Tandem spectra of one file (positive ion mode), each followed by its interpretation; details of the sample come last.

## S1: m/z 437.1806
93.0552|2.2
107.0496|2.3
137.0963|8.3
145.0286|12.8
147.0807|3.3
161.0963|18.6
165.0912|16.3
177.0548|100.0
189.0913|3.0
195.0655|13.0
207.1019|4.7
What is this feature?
Ion formula probably C22H29O9+. Elutes at 10.8 min.
Candidates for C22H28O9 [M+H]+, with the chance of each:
  COc1cc(C=CC(=O)OC2C(O)OC(C3CCCC3)C(O)C2OC(C)=O)ccc1O 0.16
  something else 0.84
Peak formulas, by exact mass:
  m/z 207.1019 C12H15O3+
  m/z 195.0655 C10H11O4+
  m/z 177.0548 C10H9O3+
  m/z 165.0912 C10H13O2+
  m/z 161.0963 C11H13O+
  m/z 145.0286 C9H5O2+
  m/z 137.0963 C9H13O+

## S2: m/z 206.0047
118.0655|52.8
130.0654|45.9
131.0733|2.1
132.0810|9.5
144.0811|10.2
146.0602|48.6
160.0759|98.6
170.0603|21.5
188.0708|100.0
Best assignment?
Formula: undetermined. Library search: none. Elutes at 10.9 min.

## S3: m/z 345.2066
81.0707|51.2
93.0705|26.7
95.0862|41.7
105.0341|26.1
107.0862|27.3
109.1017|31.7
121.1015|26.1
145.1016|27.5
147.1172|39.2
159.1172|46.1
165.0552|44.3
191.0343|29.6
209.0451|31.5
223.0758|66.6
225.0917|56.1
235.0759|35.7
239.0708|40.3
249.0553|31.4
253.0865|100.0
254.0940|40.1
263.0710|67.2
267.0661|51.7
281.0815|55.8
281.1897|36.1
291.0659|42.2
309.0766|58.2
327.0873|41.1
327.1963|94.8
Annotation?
The ion is C21H29O4+. Elutes at 13.6 min.

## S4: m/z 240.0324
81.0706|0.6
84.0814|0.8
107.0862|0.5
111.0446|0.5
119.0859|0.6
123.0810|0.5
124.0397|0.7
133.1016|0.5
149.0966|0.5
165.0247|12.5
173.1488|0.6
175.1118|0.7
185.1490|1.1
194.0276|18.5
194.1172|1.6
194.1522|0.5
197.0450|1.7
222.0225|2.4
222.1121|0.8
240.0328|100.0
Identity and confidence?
Ion formula probably C10H10NO4S+. A better scan would help confirm this. Elutes at 9.7 min.
Peak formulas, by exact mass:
  m/z 240.0328 precursor
  m/z 222.0225 C10H8NO3S+ loss of H2O
  m/z 194.0276 C9H8NO2S+ loss of CH2O2
  m/z 165.0247 C8H7NOS+•

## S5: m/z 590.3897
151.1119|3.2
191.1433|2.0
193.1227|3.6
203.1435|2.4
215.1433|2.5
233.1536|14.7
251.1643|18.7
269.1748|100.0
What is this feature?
Tentative formulas, best first: C30H56NO10+ (96% of fragment height). Assuming C30H56NO10+: peaks explained: 269.1748 C15H25O4+, 251.1643 C15H23O3+, 233.1536 C15H21O2+. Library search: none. Elutes at 9.7 min.

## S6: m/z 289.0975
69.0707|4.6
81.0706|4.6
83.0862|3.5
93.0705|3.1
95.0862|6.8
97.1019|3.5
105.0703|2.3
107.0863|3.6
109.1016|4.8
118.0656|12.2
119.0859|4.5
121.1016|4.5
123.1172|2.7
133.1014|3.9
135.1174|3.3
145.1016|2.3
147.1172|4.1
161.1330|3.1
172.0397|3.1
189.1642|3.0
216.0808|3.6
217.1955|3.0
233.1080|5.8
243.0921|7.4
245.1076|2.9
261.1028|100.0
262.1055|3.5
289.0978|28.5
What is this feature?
Ion C18H13N2O2+, likely [M+H]+ of C18H12N2O2; structure open. Elutes at 13.8 min.
Peak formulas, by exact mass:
  m/z 289.0978 precursor
  m/z 261.1028 C17H13N2O+ loss of CO
  m/z 243.0921 C17H11N2+ loss of CH2O2
  m/z 233.1080 C16H13N2+ loss of C2O2
  m/z 118.0656 C8H8N+

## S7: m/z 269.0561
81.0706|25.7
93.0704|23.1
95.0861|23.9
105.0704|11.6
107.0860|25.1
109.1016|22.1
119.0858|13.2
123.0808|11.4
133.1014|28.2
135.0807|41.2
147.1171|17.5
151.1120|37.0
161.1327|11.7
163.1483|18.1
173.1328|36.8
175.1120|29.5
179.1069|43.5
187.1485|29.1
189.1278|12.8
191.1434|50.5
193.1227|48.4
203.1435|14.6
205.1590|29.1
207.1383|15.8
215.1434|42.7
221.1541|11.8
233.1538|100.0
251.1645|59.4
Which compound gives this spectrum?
By mass alone: 133.1014 C10H13+, 119.0858 C9H11+, 109.1016 C8H13+, 107.0860 C8H11+, 105.0704 C8H9+, 95.0861 C7H11+, 93.0704 C7H9+, 81.0706 C6H9+. Formula: undetermined. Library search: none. Elutes at 9.7 min.

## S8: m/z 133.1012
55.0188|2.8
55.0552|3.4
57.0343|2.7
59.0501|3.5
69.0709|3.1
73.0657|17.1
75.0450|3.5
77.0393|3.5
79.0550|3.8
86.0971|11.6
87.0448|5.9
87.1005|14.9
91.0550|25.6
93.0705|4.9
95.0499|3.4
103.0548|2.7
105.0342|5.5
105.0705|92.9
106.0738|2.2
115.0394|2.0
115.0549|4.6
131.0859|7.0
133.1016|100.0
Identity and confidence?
Precursor loses C2H4 to 105.0705, C3H6 to 91.0550. By mass alone: 131.0859 C10H11+, 105.0705 C8H9+, 93.0705 C7H9+, 91.0550 C7H7+. Commonly read as 91.0550 (benzyl or tropylium), though other structures fit. Formula: undetermined. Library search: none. Elutes at 10.9 min.

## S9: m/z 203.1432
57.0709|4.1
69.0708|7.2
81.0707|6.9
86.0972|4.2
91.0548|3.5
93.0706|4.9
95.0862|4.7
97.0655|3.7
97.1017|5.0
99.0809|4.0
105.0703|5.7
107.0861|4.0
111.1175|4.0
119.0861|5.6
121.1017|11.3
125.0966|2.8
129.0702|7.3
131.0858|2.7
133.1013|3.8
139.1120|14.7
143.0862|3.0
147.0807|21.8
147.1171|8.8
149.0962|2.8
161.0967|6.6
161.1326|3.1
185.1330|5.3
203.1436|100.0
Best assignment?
Precursor loses H2O to 185.1330, C2H2O to 161.1326, C3H6 to 161.0967, C4H8 to 147.0807. By mass alone: 161.1326 C12H17+, 147.1171 C11H15+, 143.0862 C11H11+, 133.1013 C10H13+, 131.0858 C10H11+, 129.0702 C10H9+, 125.0966 C8H13O+, 121.1017 C9H13+, 119.0861 C9H11+, 111.1175 C8H15+, 107.0861 C8H11+, 105.0703 C8H9+, 99.0809 C6H11O+, 97.1017 C7H13+, 97.0655 C6H9O+, 95.0862 C7H11+, 93.0706 C7H9+, 91.0548 C7H7+, 81.0707 C6H9+, 69.0708 C5H9+, 57.0709 C4H9+. Commonly read as 91.0548 (benzyl or tropylium), though other structures fit. Formula: undetermined. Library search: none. Elutes at 12.2 min.

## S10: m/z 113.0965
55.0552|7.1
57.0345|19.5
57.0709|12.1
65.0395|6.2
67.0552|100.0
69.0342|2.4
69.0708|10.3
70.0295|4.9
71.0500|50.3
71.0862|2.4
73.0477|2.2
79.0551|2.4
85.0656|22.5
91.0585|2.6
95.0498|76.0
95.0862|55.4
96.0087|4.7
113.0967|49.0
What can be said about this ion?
Ion C7H13O+, likely [M+H]+ of C7H12O; structure open. Elutes at 14.0 min.
Candidates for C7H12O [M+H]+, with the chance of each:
  4-Heptenal, CCC=CCCC=O 0.08
  1-Hepten-3-one, C=CC(=O)CCCC 0.04
  3-ethylpenta-1,4-dien-3-ol, C=CC(O)(C=C)CC 0.04
  1,6-Heptadien-4-ol, C=CCC(O)CC=C 0.03
  something else 0.81
Peak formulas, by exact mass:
  m/z 113.0967 precursor
  m/z 95.0862 C7H11+ loss of H2O
  m/z 85.0656 C5H9O+ loss of C2H4
  m/z 71.0500 C4H7O+ loss of C3H6
  m/z 69.0708 C5H9+ loss of C2H4O
  m/z 67.0552 C5H7+ loss of C2H6O
  m/z 65.0395 C5H5+ loss of C2H8O
  m/z 57.0709 C4H9+ loss of C3H4O
  m/z 57.0345 C3H5O+ loss of C4H8
  m/z 55.0552 C4H7+ loss of C3H6O

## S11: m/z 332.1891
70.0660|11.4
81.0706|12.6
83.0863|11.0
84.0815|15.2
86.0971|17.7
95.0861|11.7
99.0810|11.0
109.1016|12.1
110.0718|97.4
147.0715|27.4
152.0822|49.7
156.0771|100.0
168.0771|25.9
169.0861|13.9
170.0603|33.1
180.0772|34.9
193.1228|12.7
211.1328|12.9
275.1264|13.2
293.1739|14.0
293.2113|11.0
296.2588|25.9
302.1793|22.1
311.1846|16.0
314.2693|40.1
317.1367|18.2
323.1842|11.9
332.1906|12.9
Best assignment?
Ion formula probably C16H30NO4S+. A better scan would help confirm this. Elutes at 10.0 min.

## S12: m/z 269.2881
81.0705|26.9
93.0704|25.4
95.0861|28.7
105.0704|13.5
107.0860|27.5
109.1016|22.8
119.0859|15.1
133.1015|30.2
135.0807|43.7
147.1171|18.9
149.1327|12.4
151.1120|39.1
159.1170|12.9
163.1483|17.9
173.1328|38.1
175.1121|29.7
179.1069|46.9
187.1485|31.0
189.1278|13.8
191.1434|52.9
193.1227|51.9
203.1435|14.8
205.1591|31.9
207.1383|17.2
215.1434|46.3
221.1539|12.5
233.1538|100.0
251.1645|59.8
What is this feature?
Formula: undetermined. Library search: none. Elutes at 9.7 min.

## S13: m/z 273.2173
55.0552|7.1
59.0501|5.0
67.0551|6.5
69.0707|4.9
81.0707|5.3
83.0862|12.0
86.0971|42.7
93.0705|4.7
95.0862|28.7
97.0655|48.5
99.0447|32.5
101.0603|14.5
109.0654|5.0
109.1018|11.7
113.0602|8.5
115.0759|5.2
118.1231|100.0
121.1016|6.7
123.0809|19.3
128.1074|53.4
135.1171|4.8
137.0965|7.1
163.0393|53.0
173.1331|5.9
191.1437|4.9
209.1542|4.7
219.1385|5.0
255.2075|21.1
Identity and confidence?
Ion formula probably C14H29N2O3+. Elutes at 11.9 min.
Peak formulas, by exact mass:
  m/z 255.2075 C14H27N2O2+ loss of H2O
  m/z 209.1542 C13H21O2+ loss of CH8N2O
  m/z 191.1437 C13H19O+ loss of CH10N2O2
  m/z 173.1331 C13H17+
  m/z 137.0965 C9H13O+
  m/z 135.1171 C10H15+
  m/z 128.1074 C7H14NO+
  m/z 123.0809 C8H11O+
  m/z 121.1016 C9H13+
  m/z 118.1231 C6H16NO+
  m/z 115.0759 C6H11O2+
  m/z 113.0602 C6H9O2+
  m/z 109.1018 C8H13+
  m/z 109.0654 C7H9O+
  m/z 101.0603 C5H9O2+
  m/z 99.0447 C5H7O2+
  m/z 97.0655 C6H9O+
  m/z 95.0862 C7H11+
  m/z 93.0705 C7H9+
  m/z 86.0971 C5H12N+
  m/z 83.0862 C6H11+
  m/z 81.0707 C6H9+
  m/z 69.0707 C5H9+
  m/z 67.0551 C5H7+
  m/z 59.0501 C3H7O+
  m/z 55.0552 C4H7+

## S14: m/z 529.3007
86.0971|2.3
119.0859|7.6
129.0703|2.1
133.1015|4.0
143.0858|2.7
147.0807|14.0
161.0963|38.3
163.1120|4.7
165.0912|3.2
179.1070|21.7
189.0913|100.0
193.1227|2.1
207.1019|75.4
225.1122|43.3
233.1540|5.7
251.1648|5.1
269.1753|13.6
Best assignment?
Tentative formulas, best first: C27H45O10+ (98% of fragment height). Top candidate: [M+H]+ of C27H44O10. Assuming C27H45O10+: fragments: 269.1753 C15H25O4+, 251.1648 C15H23O3+, 233.1540 C15H21O2+, 225.1122 C12H17O4+, 207.1019 C12H15O3+, 189.0913 C12H13O2+, 179.1070 C11H15O2+, 163.1120 C11H15O+, 161.0963 C11H13O+, 147.0807 C10H11O+, 119.0859 C9H11+. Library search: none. Elutes at 9.7 min.

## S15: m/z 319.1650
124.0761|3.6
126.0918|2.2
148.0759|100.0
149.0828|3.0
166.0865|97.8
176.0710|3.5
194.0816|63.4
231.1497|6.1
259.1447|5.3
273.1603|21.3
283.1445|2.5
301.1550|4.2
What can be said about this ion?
Ion C17H23N2O4+, likely [M+H]+ of C17H22N2O4; structure open. Elutes at 11.2 min.
Peak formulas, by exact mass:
  m/z 301.1550 C17H21N2O3+ loss of H2O
  m/z 273.1603 C16H21N2O2+ loss of CH2O2
  m/z 259.1447 C15H19N2O2+ loss of C2H4O2
  m/z 231.1497 C14H19N2O+ loss of C3H4O3
  m/z 194.0816 C10H12NO3+
  m/z 166.0865 C9H12NO2+
  m/z 148.0759 C9H10NO+

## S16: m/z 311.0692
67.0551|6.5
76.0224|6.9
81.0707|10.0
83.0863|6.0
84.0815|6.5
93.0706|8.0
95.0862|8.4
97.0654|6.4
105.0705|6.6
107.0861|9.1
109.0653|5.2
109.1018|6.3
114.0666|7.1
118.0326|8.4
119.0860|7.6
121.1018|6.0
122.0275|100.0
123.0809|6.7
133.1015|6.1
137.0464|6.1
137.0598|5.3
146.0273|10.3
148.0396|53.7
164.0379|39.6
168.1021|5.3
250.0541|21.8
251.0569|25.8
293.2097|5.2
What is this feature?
By mass alone: 133.1015 C10H13+, 121.1018 C9H13+, 119.0860 C9H11+, 109.1018 C8H13+, 109.0653 C7H9O+, 107.0861 C8H11+, 105.0705 C8H9+, 97.0654 C6H9O+, 95.0862 C7H11+, 93.0706 C7H9+, 84.0815 C5H10N+, 83.0863 C6H11+, 81.0707 C6H9+, 67.0551 C5H7+. Tentative formulas, best first: C13H15N2O5S+ (90% of fragment height). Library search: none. Elutes at 10.6 min.

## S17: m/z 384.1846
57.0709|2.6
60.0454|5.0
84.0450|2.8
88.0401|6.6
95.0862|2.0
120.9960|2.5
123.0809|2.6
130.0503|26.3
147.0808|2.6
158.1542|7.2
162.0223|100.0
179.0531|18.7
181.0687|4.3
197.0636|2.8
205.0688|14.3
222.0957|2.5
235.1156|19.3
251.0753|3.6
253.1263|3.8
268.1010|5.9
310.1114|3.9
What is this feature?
Ion C19H30NO5S+, likely [M+H]+ of C19H29NO5S; structure open. Class: Carboxylic acids and derivatives. Elutes at 14.2 min.
Peak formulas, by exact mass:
  m/z 268.1010 C13H18NO3S+
  m/z 235.1156 C14H19OS+
  m/z 205.0688 C12H13OS+
  m/z 181.0687 C10H13OS+
  m/z 179.0531 C10H11OS+
  m/z 162.0223 C5H8NO3S+
  m/z 158.1542 C9H20NO+
  m/z 130.0503 C5H8NO3+
  m/z 88.0401 C3H6NO2+
  m/z 60.0454 C2H6NO+

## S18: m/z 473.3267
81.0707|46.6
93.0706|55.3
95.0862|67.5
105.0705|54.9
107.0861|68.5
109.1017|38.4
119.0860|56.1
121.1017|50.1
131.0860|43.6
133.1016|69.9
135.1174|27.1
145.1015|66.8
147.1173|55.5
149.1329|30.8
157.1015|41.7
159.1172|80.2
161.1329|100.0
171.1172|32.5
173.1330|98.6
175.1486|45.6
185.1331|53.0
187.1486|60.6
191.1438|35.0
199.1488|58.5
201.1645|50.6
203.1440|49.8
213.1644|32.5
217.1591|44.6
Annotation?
Ion C29H45O5+, likely [M+H]+ of C29H44O5; structure open. Elutes at 11.9 min.
Peak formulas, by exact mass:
  m/z 217.1591 C15H21O+
  m/z 213.1644 C16H21+
  m/z 203.1440 C14H19O+
  m/z 201.1645 C15H21+
  m/z 199.1488 C15H19+
  m/z 191.1438 C13H19O+
  m/z 187.1486 C14H19+
  m/z 185.1331 C14H17+
  m/z 175.1486 C13H19+
  m/z 173.1330 C13H17+
  m/z 171.1172 C13H15+
  m/z 161.1329 C12H17+
  m/z 159.1172 C12H15+
  m/z 157.1015 C12H13+
  m/z 149.1329 C11H17+
  m/z 147.1173 C11H15+
  m/z 145.1015 C11H13+
  m/z 135.1174 C10H15+
  m/z 133.1016 C10H13+
  m/z 131.0860 C10H11+
  m/z 121.1017 C9H13+
  m/z 119.0860 C9H11+
  m/z 109.1017 C8H13+
  m/z 107.0861 C8H11+
  m/z 105.0705 C8H9+
  m/z 95.0862 C7H11+
  m/z 93.0706 C7H9+
  m/z 81.0707 C6H9+

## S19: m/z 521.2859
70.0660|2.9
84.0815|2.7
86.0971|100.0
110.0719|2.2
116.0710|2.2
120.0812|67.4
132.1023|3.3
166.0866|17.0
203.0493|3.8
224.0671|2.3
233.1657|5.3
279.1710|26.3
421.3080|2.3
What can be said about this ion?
By mass alone: 120.0812 C8H10N+, 86.0971 C5H12N+. Commonly read as 120.0812 (phenylalanine immonium), 86.0971 (leucine or isoleucine immonium), though other structures fit. Tentative formulas, best first: C27H41N2O8+ (89% of fragment height). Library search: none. Elutes at 9.7 min.

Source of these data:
Sample origin: Mus musculus
Acquired on: Q-Exactive
Preparation in this study: Fecal samples; nanoLC (EASY nLC-1000) with C18 pre-column and 15 cm self-packed column, 0.1% formic acid/80% acetonitrile gradient; Q-Exactive, data-dependent Top 10, HCD NCE 30.
Study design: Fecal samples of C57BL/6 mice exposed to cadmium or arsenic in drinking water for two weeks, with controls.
This injection: method: nanoLC Q-Exactive positive DDA; material: feces; medium: drinking water; time: 2 weeks exposure; strain: C57BL/6
Project: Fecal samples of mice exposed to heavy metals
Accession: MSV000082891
